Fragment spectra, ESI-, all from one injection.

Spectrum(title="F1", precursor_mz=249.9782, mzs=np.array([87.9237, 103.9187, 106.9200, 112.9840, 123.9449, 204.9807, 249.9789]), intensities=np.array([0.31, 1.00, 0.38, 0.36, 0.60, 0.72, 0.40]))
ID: Reads as inorganic or metal-containing ion. This scan alone may not settle the call. Confidence 0.78. The spectrum may be mixed. RT 1515 s. CE 21.5.

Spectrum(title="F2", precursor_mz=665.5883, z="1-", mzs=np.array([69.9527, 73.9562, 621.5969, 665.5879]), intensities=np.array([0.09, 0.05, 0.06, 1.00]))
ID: Reads as inorganic or metal-containing ion. Confidence 0.80. RT 1515 s. CE 21.5.

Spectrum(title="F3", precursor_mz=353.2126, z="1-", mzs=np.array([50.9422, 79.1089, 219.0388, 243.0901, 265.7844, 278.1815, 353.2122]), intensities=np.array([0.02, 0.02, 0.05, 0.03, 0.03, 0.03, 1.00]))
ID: Tentative composition C23H29O3-. This scan alone may not settle the call. RT 1514 s. CE 21.5.

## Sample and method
Species: Solanum lycopersicum
Instrument: Thermo Q Exactive Plus Orbitrap
This injection: treatment: hypoxia (48 h waterlogging); strain: Moneymaker; method: C30 reversed phase, negative mode; material: roots; extract: isopropanol/chloroform/methanol lipid extraction
Dataset: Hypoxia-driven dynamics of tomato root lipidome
